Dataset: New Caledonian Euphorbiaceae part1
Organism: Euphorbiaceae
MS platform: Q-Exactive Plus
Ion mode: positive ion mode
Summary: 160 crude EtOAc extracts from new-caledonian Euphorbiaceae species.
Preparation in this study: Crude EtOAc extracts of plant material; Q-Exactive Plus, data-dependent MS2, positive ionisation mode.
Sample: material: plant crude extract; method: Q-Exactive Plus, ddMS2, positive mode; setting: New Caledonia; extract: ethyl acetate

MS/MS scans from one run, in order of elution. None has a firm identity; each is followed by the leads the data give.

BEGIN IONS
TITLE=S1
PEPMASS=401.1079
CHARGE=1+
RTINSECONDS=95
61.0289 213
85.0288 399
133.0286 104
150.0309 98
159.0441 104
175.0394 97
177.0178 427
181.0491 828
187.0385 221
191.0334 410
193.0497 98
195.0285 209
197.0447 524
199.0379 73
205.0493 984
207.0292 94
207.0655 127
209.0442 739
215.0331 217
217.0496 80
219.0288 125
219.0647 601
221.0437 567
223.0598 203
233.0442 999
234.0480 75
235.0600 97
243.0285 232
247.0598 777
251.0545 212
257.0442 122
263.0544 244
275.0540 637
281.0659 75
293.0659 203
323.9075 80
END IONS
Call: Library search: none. Formula: undetermined. Small ions: 85.0288 C4H5O2+, 61.0289 C2H5O2+.

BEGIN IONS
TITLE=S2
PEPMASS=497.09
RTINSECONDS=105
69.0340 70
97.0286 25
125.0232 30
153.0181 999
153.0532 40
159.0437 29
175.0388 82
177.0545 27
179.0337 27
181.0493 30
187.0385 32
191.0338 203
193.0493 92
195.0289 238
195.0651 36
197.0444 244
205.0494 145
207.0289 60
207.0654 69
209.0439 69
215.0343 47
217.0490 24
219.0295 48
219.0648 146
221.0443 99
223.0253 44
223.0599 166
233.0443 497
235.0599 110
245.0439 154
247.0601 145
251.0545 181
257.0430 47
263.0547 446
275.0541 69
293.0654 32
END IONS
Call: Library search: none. Formula: undetermined. Small ions: 69.0340 C4H5O+.

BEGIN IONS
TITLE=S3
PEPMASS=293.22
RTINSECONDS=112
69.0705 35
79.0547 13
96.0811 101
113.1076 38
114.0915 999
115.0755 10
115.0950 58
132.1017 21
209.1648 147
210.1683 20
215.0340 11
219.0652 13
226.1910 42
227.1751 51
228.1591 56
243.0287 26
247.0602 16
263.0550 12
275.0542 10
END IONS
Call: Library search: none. Formula: undetermined. Small ions: 114.0915 C6H12NO+, 96.0811 C6H10N+.

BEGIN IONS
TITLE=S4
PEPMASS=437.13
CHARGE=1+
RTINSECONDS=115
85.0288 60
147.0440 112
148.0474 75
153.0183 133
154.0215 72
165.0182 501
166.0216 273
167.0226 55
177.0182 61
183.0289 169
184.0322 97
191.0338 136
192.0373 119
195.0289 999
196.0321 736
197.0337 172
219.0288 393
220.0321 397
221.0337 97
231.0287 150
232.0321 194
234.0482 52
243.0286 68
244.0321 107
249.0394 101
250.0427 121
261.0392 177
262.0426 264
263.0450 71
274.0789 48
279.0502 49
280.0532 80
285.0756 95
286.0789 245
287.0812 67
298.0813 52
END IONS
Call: Likely calcium adduct ion: CaC18H27N3O5S+.

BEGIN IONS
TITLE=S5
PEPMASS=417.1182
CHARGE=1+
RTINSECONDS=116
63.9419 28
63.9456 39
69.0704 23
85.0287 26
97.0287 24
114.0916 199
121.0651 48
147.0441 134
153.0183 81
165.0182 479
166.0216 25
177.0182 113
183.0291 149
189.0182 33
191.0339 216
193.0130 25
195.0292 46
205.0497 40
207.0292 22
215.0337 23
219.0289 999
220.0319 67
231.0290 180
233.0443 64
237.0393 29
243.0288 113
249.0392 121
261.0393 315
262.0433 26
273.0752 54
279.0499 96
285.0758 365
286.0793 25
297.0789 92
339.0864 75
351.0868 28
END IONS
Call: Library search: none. Formula: undetermined. Small ions: 114.0916 C6H12NO+.

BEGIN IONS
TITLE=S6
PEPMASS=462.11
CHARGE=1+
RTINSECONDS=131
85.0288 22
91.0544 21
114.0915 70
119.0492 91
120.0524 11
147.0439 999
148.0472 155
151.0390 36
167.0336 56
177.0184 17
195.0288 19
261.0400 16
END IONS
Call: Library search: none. Formula: undetermined. Small ions: 114.0915 C6H12NO+.

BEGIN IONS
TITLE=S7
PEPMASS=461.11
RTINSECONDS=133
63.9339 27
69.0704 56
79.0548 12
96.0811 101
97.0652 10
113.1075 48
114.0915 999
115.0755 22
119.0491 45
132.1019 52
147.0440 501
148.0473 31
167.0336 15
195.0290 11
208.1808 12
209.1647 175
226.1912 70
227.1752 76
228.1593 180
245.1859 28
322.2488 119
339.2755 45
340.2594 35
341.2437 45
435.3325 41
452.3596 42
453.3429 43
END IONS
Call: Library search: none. Formula: undetermined. Small ions: 132.1019 C6H14NO2+, 114.0915 C6H12NO+, 96.0811 C6H10N+, 69.0704 C5H9+.

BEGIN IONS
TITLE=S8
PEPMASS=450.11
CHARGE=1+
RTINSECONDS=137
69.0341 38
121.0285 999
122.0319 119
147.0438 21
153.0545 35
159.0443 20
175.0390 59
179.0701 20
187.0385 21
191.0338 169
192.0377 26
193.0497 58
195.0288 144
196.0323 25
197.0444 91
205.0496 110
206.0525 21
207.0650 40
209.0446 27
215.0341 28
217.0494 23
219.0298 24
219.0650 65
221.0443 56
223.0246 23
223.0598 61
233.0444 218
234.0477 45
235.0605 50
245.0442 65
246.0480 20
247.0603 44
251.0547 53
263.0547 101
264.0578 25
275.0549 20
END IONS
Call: The ion is C21H21O11+. What was isolated is the M+1 isotope of that ion.

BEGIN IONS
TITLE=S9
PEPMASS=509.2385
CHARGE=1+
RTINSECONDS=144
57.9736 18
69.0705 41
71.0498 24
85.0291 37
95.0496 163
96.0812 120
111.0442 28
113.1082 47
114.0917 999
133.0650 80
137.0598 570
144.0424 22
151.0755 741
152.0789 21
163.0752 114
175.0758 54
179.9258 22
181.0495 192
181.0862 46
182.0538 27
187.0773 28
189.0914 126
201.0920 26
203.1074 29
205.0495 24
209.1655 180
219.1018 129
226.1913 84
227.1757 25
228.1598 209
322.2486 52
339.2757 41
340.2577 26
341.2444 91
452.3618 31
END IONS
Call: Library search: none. Formula: undetermined. Small ions: 114.0917 C6H12NO+, 96.0812 C6H10N+, 95.0496 C6H7O+.

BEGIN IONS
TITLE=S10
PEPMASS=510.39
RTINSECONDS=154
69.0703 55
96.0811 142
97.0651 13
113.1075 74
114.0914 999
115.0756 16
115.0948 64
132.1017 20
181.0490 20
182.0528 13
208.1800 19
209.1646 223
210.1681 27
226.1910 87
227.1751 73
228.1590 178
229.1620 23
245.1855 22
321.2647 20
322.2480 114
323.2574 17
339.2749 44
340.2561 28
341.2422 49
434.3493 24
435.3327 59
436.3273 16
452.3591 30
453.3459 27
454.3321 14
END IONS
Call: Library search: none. Formula: undetermined. Small ions: 114.0914 C6H12NO+, 113.1075 C6H13N2+, 96.0811 C6H10N+, 69.0703 C5H9+.

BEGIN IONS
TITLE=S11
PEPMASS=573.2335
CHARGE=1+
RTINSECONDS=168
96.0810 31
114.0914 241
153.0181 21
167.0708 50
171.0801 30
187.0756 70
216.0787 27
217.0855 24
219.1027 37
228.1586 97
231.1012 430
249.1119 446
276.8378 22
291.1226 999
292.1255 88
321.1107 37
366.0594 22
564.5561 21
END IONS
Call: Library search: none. Formula: undetermined. Small ions: 167.0708 C9H11O3+, 114.0914 C6H12NO+.

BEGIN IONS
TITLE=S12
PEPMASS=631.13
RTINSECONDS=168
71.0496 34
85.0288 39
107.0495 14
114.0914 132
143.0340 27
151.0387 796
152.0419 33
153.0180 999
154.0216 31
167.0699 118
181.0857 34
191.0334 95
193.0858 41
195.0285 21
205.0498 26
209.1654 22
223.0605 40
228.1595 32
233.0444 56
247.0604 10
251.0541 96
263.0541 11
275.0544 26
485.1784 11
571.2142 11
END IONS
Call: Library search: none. Formula: undetermined. Small ions: 151.0387 C8H7O3+, 114.0914 C6H12NO+.

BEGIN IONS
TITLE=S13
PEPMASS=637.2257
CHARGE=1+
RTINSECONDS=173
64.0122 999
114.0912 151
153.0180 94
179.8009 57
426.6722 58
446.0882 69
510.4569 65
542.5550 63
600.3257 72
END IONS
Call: Tentative composition C29H40NaO14+. What was isolated is the M+2 isotope of that ion.

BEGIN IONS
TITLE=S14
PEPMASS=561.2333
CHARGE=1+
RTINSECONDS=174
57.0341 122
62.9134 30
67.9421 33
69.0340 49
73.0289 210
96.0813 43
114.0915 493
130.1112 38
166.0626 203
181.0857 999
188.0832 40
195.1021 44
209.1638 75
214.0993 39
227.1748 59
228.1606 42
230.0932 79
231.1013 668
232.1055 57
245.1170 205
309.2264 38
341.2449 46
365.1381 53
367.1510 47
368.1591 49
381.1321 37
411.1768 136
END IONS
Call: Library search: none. Formula: undetermined. Small ions: 114.0915 C6H12NO+, 73.0289 C3H5O2+, 57.0341 C3H5O+.

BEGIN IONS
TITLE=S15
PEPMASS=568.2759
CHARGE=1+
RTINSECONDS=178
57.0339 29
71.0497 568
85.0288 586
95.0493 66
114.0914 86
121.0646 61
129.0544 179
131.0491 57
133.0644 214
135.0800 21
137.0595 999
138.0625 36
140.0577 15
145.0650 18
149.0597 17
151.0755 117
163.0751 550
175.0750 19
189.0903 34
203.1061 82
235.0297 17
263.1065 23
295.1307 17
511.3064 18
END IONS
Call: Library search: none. Formula: undetermined. Small ions: 129.0544 C6H9O3+, 121.0646 C8H9O+, 114.0914 C6H12NO+, 95.0493 C6H7O+, 85.0288 C4H5O2+, 71.0497 C4H7O+.

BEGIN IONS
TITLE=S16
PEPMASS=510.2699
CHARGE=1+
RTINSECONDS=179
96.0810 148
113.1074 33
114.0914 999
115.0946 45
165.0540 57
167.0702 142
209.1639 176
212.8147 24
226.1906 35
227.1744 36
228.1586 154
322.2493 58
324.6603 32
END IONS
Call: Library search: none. Formula: undetermined. Small ions: 114.0914 C6H12NO+, 96.0810 C6H10N+.
